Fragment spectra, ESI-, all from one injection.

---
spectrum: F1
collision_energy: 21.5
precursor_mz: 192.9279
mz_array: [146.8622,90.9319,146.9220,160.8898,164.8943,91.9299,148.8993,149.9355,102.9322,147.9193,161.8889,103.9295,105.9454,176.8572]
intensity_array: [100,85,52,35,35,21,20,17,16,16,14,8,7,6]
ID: Likely inorganic or metal-containing ion. Confidence 0.80. Eluted at 28.8 min.

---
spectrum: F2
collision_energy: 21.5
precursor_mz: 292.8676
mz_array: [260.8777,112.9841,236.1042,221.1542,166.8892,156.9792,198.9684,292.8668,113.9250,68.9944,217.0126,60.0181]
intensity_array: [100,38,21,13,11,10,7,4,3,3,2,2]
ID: Likely inorganic or metal-containing ion. Confidence 0.80. The spectrum may be mixed. Eluted at 28.9 min.

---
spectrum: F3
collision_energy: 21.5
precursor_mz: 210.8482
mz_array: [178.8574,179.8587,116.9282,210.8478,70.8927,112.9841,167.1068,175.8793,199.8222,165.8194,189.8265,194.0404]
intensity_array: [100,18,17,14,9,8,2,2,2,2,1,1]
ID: Likely inorganic or metal-containing ion. Confidence 0.80. Eluted at 28.9 min.

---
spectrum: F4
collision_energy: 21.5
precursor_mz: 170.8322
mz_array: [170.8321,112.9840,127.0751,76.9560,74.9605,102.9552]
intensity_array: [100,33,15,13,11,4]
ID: Likely inorganic or metal-containing ion. Confidence 0.80. Eluted at 28.9 min.

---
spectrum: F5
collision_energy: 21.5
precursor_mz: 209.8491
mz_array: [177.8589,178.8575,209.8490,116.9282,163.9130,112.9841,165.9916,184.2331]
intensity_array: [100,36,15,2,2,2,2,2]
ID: Likely inorganic or metal-containing ion. Confidence 0.80. Eluted at 28.9 min.

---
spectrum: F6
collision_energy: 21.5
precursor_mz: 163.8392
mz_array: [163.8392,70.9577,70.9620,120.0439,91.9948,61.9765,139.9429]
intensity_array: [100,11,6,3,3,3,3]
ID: Likely inorganic or metal-containing ion. Confidence 0.80. Eluted at 28.9 min.

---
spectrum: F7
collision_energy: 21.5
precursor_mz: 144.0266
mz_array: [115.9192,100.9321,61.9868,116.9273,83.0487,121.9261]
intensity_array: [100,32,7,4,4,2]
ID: Likely inorganic or metal-containing ion. Confidence 0.80. Eluted at 28.9 min.

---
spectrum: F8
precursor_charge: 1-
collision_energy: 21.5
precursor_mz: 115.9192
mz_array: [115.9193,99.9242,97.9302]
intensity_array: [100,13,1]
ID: Likely inorganic or metal-containing ion. This scan alone may not settle the call. Confidence 0.78. Eluted at 28.9 min.

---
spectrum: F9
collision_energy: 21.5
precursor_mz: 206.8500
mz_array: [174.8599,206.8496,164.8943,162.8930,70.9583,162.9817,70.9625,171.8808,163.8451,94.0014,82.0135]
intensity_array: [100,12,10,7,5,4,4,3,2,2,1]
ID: Likely inorganic or metal-containing ion. Confidence 0.80. Eluted at 28.9 min.

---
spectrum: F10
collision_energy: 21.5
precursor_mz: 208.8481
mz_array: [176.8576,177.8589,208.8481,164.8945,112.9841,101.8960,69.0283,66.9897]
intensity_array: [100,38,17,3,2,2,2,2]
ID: Likely inorganic or metal-containing ion. Confidence 0.80. Eluted at 28.9 min.

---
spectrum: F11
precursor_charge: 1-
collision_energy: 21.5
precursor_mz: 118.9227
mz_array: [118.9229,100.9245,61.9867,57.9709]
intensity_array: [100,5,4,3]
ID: Likely inorganic or metal-containing ion. This scan alone may not settle the call. Confidence 0.78. The spectrum may be mixed. Eluted at 28.9 min.

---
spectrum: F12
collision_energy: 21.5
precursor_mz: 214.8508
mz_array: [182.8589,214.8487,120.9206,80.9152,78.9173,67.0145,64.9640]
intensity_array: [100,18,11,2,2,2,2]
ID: Likely inorganic or metal-containing ion. This scan alone may not settle the call. Confidence 0.78. The spectrum may be mixed. Eluted at 28.9 min.

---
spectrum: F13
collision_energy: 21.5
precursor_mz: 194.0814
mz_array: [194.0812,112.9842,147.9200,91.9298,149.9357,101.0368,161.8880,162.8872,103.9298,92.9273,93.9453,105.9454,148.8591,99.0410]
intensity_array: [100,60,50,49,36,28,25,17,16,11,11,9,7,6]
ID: Likely inorganic or metal-containing ion. Confidence 0.80. The spectrum may be mixed. Eluted at 28.9 min.

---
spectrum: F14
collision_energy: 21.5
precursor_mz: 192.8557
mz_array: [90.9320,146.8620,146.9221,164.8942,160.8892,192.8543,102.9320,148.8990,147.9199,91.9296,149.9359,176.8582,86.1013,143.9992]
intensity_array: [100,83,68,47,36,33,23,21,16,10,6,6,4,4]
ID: Likely inorganic or metal-containing ion. Confidence 0.80. The spectrum may be mixed. Eluted at 28.9 min.

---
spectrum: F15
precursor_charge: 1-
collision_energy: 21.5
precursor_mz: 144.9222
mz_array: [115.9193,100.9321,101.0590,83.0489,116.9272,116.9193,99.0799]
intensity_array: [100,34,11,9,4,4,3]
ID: Likely inorganic or metal-containing ion. Confidence 0.80. Eluted at 28.9 min.

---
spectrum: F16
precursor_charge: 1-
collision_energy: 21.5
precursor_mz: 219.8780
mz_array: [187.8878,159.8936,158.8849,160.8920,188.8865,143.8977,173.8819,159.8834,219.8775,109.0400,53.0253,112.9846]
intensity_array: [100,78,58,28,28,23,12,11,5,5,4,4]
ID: Likely inorganic or metal-containing ion. Confidence 0.80. Eluted at 28.9 min.

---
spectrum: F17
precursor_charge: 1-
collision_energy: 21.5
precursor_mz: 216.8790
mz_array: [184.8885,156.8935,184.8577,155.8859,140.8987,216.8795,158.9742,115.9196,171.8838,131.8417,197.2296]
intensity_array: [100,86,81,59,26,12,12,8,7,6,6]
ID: Likely inorganic or metal-containing ion. Confidence 0.80. Eluted at 28.9 min.

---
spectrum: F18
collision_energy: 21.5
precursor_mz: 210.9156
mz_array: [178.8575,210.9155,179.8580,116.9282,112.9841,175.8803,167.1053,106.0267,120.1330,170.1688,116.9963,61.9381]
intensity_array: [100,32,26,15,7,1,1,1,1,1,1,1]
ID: Likely inorganic or metal-containing ion. Confidence 0.80. The spectrum may be mixed. Eluted at 28.9 min.

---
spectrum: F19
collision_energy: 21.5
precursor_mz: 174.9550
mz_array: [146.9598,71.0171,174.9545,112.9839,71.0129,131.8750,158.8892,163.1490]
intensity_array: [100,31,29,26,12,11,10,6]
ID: Likely inorganic or metal-containing ion. This scan alone may not settle the call. Confidence 0.78. The spectrum may be mixed. Eluted at 28.9 min.

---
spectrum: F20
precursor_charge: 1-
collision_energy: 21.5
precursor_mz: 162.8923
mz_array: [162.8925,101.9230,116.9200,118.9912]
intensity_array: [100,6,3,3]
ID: Likely inorganic or metal-containing ion. This scan alone may not settle the call. Confidence 0.78. Eluted at 28.9 min.

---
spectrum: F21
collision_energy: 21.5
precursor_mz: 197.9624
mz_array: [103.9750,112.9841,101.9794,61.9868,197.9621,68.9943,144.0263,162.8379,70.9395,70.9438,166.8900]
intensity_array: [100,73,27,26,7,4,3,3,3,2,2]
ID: Likely inorganic or metal-containing ion. Confidence 0.80. Eluted at 28.9 min.

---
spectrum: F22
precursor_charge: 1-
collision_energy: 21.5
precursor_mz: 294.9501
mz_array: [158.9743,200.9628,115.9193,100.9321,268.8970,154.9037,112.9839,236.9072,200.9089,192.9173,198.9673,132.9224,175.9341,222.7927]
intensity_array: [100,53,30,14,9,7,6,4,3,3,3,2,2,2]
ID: Likely inorganic or metal-containing ion. Confidence 0.80. Eluted at 28.9 min.

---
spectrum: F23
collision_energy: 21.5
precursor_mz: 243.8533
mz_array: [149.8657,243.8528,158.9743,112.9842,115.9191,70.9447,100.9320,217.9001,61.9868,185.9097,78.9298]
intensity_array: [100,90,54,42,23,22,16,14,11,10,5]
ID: Likely inorganic or metal-containing ion. Confidence 0.80. Eluted at 28.9 min.

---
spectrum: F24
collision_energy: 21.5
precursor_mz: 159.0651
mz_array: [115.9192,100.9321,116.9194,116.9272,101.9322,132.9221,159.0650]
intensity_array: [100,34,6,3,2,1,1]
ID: Likely inorganic or metal-containing ion. Confidence 0.80. The spectrum may be mixed. Eluted at 28.9 min.

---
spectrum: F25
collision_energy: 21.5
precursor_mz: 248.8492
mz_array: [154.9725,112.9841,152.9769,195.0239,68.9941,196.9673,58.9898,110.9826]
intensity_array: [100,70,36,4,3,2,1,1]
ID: Likely inorganic or metal-containing ion. Confidence 0.80. The spectrum may be mixed. Eluted at 28.9 min.

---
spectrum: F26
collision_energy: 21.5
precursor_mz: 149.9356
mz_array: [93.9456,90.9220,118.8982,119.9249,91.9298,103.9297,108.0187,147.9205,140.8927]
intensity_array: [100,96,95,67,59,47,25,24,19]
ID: Likely inorganic or metal-containing ion. Confidence 0.80. Eluted at 28.9 min.

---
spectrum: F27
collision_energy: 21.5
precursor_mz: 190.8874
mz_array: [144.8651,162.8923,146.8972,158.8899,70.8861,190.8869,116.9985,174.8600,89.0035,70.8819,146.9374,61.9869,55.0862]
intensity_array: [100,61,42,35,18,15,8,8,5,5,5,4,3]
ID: Likely inorganic or metal-containing ion. Confidence 0.80. The spectrum may be mixed. Eluted at 28.9 min.

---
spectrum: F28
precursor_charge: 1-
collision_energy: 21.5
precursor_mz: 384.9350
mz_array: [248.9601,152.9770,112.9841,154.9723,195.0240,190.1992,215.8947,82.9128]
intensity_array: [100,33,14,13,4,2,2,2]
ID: Likely inorganic or metal-containing ion. Confidence 0.80. Eluted at 28.9 min.

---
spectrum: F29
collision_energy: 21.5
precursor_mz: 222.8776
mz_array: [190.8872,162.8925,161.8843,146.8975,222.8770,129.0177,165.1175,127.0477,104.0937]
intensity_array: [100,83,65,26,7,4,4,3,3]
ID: Likely inorganic or metal-containing ion. Confidence 0.80. Eluted at 28.9 min.

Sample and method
Sample origin: Solanum lycopersicum
Instrument: Thermo Q Exactive Plus Orbitrap
Preparation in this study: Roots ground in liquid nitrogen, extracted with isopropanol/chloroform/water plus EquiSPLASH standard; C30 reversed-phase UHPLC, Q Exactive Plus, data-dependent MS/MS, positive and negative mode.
This injection: material: roots; treatment: control (no waterlogging); strain: Moneymaker; extract: isopropanol/chloroform/methanol lipid extraction; method: C30 reversed phase, negative mode
Study: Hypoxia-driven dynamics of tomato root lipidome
